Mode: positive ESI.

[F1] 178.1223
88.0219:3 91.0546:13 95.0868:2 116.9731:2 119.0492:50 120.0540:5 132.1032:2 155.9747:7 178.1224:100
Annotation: The ion is C11H16NO+. A better scan would help confirm this. Estimated probability 0.98. Retention 413 s.
Fragment ions: 91.0546: C7H7+ loss of C4H9NO | 95.0868: C7H11+ loss of C4H5NO | 119.0492: C8H7O+ loss of C3H9N | 178.1224: C11H16NO+ precursor

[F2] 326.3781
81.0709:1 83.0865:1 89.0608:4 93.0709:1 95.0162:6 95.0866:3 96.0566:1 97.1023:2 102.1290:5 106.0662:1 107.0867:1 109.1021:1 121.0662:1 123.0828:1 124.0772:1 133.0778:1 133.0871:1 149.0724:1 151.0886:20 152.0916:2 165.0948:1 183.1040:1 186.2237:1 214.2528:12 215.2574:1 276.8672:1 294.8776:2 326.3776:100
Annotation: The ion is C22H48N+. A better scan would help confirm this. Retention 414 s.

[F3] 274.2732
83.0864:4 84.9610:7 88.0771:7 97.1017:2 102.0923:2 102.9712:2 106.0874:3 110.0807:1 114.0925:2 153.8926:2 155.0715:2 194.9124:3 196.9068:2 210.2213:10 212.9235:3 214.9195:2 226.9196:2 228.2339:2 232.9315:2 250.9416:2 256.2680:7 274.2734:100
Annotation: Best ion formula, uncertain: C16H36NO2+. A better scan would help confirm this. Retention 414 s.

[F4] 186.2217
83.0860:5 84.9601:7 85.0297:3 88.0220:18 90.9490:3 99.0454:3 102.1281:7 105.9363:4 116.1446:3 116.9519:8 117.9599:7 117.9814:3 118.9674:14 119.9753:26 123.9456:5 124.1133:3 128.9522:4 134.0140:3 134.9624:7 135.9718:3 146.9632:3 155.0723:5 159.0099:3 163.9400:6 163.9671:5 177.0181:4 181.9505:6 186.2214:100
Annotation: Best ion formula, uncertain: C12H28N+. May be an in-source fragment. Retention 414 s.

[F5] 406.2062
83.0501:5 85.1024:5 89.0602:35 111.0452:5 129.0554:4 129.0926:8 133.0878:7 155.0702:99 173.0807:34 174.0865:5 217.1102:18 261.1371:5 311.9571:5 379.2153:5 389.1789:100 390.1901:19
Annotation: [M+NH4]+ of C18H28O9; a weak lead is 1,4,7,14,17-pentaoxacyclotricosane-8,13,18,23-tetrone, O=C1CCCCC(=O)OCCOC(=O)CCCCC(=O)OCCOCCO1 or something close to it. Estimated probability 0.51. Retention 415 s.
Candidates for C18H28O9 [M+NH4]+, with the chance of each: 1,4,7,14,17-pentaoxacyclotricosane-8,13,18,23-tetrone, O=C1CCCCC(=O)OCCOC(=O)CCCCC(=O)OCCOCCO1: 0.36 | other: 0.64
Fragment ions: 83.0501: C5H7O+ | 85.1024: C6H13+ | 89.0602: C4H9O2+ | 111.0452: C6H7O2+ | 129.0554: C6H9O3+ | 129.0926: C7H13O2+ | 133.0878: C6H13O3+ | 173.0807: C8H13O4+ | 389.1789: C18H29O9+ loss of NH3

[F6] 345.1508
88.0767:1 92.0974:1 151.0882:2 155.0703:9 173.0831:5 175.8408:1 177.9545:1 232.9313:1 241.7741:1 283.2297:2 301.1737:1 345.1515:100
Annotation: Best ion formula, uncertain: C14H26NaO8+. Another ion of the same compound would help confirm this. Estimated probability 0.62. Retention 417 s.
Fragment ions: 173.0831: C8H13O4+ | 345.1515: C14H26NaO8+ precursor

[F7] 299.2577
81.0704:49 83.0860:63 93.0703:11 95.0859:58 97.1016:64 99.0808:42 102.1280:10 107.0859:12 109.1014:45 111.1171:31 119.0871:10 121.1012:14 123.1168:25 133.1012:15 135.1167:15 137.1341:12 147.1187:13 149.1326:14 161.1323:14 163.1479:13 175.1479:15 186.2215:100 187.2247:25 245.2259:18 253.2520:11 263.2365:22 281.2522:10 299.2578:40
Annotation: C18H35O3+; most likely C18H34O3 as [M+H]+. No structure assigned. Estimated probability 0.77. Retention 417 s.
Candidates for C18H34O3 [M+H]+, with the chance of each: FA 18:1+1O, CCCCCCCCC1OC1CCCCCCCC(=O)O: 0.10 | other: 0.90
Fragment ions: 81.0704: C6H9+ | 83.0860: C6H11+ | 93.0703: C7H9+ | 95.0859: C7H11+ | 97.1016: C7H13+ | 99.0808: C6H11O+ | 107.0859: C8H11+ | 109.1014: C8H13+ | 111.1171: C8H15+ | 119.0871: C9H11+ | 121.1012: C9H13+ | 123.1168: C9H15+ | 133.1012: C10H13+ | 135.1167: C10H15+ | 137.1341: C10H17+ | 147.1187: C11H15+ | 149.1326: C11H17+ | 161.1323: C12H17+ | 163.1479: C12H19+ | 245.2259: C18H29+ loss of 3 H2O | 253.2520: C17H33O+ loss of CH2O2 | 263.2365: C18H31O+ loss of 2 H2O | 299.2578: C18H35O3+ precursor

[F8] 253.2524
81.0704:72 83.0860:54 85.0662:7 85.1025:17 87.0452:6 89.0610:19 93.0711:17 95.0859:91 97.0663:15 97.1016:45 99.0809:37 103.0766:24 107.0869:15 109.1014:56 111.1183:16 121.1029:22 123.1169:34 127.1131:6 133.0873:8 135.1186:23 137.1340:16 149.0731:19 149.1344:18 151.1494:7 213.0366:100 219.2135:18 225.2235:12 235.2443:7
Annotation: The ion is C17H33O+. A better scan would help confirm this. Estimated probability 0.95. Retention 417 s.
Fragment ions: 81.0704: C6H9+ | 83.0860: C6H11+ | 85.0662: C5H9O+ | 85.1025: C6H13+ | 93.0711: C7H9+ | 95.0859: C7H11+ | 97.0663: C6H9O+ | 97.1016: C7H13+ | 99.0809: C6H11O+ | 107.0869: C8H11+ | 109.1014: C8H13+ | 111.1183: C8H15+ | 121.1029: C9H13+ | 123.1169: C9H15+ | 127.1131: C8H15O+ | 135.1186: C10H15+ | 137.1340: C10H17+ | 151.1494: C11H19+ | 219.2135: C16H27+ loss of CH6O | 225.2235: C15H29O+ loss of C2H4 | 235.2443: C17H31+ loss of H2O

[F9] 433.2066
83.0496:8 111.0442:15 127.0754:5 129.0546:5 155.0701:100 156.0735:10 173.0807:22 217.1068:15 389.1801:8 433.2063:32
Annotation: [M+H]+ of C20H32O10; best candidate, uncertain: 1,4,7,14,17,20-hexaoxacyclohexacosane-8,13,21,26-tetrone, O=C1CCCCC(=O)OCCOCCOC(=O)CCCCC(=O)OCCOCCO1. Likely class: Carboxylic acids and derivatives. Estimated probability 0.67. Retention 418 s.
Candidates for C20H32O10 [M+H]+, with the chance of each: 1,4,7,14,17,20-hexaoxacyclohexacosane-8,13,21,26-tetrone, O=C1CCCCC(=O)OCCOCCOC(=O)CCCCC(=O)OCCOCCO1: 0.67 | other: 0.33
Fragment ions: 83.0496: C5H7O+ | 111.0442: C6H7O2+ | 127.0754: C7H11O2+ | 129.0546: C6H9O3+ | 173.0807: C8H13O4+ | 217.1068: C10H17O5+ | 389.1801: C18H29O9+ loss of C2H4O | 433.2063: C20H33O10+ precursor

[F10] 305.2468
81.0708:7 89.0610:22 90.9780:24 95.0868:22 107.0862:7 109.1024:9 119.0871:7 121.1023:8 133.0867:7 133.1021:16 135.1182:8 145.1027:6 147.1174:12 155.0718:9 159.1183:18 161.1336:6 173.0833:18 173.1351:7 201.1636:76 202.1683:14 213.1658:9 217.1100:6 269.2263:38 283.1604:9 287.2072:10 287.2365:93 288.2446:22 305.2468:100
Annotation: Best ion formula, uncertain: C20H33O2+. A better scan would help confirm this. Estimated probability 0.85. Retention 422 s.
Candidates for C20H32O2 [M+H]+, with the chance of each: Drostanolone, CC1CC2(C)C(CCC3C4CCC(O)C4(C)CCC32)CC1=O: 0.06 | mestanolone, CC12CCC(=O)CC1CCC1C2CCC2(C)C1CCC2(C)O: 0.04 | other: 0.90
Fragment ions: 81.0708: C6H9+ | 95.0868: C7H11+ | 107.0862: C8H11+ | 109.1024: C8H13+ | 119.0871: C9H11+ | 121.1023: C9H13+ | 133.1021: C10H13+ | 135.1182: C10H15+ | 145.1027: C11H13+ | 147.1174: C11H15+ | 159.1183: C12H15+ | 161.1336: C12H17+ | 173.1351: C13H17+ | 201.1636: C15H21+ | 269.2263: C20H29+ loss of 2 H2O | 287.2365: C20H31O+ loss of H2O | 305.2468: C20H33O2+ precursor

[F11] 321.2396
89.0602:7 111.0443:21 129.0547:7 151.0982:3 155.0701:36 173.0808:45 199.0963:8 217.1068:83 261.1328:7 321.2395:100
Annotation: Best ion formula, uncertain: C18H34NaO3+. A better scan would help confirm this. Retention 422 s.

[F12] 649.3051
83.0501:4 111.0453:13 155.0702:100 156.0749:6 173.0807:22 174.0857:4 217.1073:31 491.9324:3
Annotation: Best ion formula, uncertain: C30H49O15+. Estimated probability 0.66. Retention 425 s.
Candidates for C30H48O15 [M+H]+, with the chance of each: O=C1CCCCC(=O)OCCOCCOC(=O)CCCCC(=O)OCCOCCOC(=O)CCCCC(=O)OCCOCCO1 (in silico): 0.22 | other: 0.78
Fragment ions: 83.0501: C5H7O+ | 111.0453: C6H7O2+ | 173.0807: C8H13O4+ | 217.1073: C10H17O5+

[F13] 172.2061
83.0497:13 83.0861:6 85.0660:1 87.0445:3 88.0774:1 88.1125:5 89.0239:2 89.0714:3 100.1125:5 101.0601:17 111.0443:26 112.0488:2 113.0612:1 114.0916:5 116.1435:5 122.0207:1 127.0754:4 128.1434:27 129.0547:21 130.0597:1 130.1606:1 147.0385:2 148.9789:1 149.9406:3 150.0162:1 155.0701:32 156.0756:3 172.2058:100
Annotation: Best ion formula, uncertain: C11H26N+. This spectrum alone may not be enough to confirm it. Retention 428 s.

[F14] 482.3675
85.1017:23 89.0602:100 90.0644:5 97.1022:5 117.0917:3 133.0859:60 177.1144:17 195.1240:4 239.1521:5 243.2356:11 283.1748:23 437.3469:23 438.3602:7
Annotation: C24H52NO8+; most likely C24H48O8 as [M+NH4]+. No structure assigned. Likely class: Carboxylic acids and derivatives. Estimated probability 0.85. Retention 431 s.
Fragment ions: 85.1017: C6H13+ | 89.0602: C4H9O2+ | 97.1022: C7H13+ | 133.0859: C6H13O3+ | 177.1144: C8H17O4+ | 195.1240: C8H19O5+ | 243.2356: C15H31O2+ | 283.1748: C12H27O7+ | 437.3469: C23H49O7+ loss of CH3NO

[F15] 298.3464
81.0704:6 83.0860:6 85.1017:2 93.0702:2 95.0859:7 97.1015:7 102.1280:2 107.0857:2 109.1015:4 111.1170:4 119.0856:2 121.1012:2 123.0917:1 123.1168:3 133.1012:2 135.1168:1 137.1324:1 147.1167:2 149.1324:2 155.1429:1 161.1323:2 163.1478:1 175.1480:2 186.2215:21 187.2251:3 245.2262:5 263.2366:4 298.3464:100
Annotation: Best ion formula, uncertain: C20H44N+. A better scan would help confirm this. Estimated probability 0.88. Retention 432 s.
Fragment ions: 83.0860: C6H11+ | 85.1017: C6H13+ | 97.1015: C7H13+ | 102.1280: C6H16N+ | 111.1170: C8H15+ | 186.2215: C12H28N+ | 298.3464: C20H44N+ precursor

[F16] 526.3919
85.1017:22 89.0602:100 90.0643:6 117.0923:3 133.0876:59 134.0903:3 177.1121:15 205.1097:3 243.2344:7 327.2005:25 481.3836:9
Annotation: C26H56NO9+; most likely C26H52O9 as [M+NH4]+. No structure assigned. A better scan would help confirm this. Estimated probability 0.73. Retention 433 s.
Candidates for C26H52O9 [M+NH4]+, with the chance of each: CCCCCCCCCCCOCCOCCOCCOCCOCCOCCOCCOC=O (in silico): 0.10 | other: 0.90
Fragment ions: 85.1017: C6H13+ | 89.0602: C4H9O2+ | 133.0876: C6H13O3+ | 177.1121: C8H17O4+ | 243.2344: C15H31O2+ | 327.2005: C14H31O8+

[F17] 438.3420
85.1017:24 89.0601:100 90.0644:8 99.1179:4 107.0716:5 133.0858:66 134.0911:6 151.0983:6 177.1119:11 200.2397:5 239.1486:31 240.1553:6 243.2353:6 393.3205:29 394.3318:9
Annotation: Best ion formula, uncertain: C22H48NO7+. This spectrum alone may not be enough to confirm it. Estimated probability 0.68. Retention 434 s.
Fragment ions: 85.1017: C6H13+ | 89.0601: C4H9O2+ | 99.1179: C7H15+ | 107.0716: C4H11O3+ | 133.0858: C6H13O3+ | 151.0983: C6H15O4+ | 177.1119: C8H17O4+ | 200.2397: C13H30N+ | 239.1486: C10H23O6+ | 243.2353: C15H31O2+ | 393.3205: C21H45O6+ loss of CH3NO

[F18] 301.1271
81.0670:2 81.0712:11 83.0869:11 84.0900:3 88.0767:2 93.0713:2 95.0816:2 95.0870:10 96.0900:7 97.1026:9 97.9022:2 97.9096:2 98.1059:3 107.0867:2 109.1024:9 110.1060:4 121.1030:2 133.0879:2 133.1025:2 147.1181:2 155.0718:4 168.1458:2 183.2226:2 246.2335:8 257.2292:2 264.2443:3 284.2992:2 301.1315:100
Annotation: Small ions: 147.1181 C11H15+, 121.1030 C9H13+, 109.1024 C8H13+, 107.0867 C8H11+, 97.1026 C7H13+, 95.0870 C7H11+, 93.0713 C7H9+, 88.0767 C4H10NO+, 83.0869 C6H11+, 81.0712 C6H9+. Retention 435 s.

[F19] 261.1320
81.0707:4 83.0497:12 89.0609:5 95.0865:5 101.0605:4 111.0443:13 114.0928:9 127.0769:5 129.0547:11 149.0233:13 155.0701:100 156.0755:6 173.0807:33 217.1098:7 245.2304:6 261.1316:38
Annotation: Best ion formula, uncertain: C12H21O6+. May be an in-source fragment. Estimated probability 0.73. Retention 436 s.
Fragment ions: 81.0707: C6H9+ | 83.0497: C5H7O+ | 89.0609: C4H9O2+ | 95.0865: C7H11+ | 101.0605: C5H9O2+ | 111.0443: C6H7O2+ | 127.0769: C7H11O2+ | 129.0547: C6H9O3+ | 173.0807: C8H13O4+ loss of C4H8O2 | 217.1098: C10H17O5+ loss of C2H4O | 261.1316: C12H21O6+ precursor

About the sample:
Species: Homo sapiens
Mass spectrometer: Q Exactive
Study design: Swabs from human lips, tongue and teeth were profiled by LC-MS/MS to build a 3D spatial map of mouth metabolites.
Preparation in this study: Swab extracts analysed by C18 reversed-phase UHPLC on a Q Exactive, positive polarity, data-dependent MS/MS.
Material: mouth swab
Method: C18 RP-UHPLC, Q Exactive, positive mode
Project: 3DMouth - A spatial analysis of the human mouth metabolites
Tags: Human, Swab, Mouth, Teeth
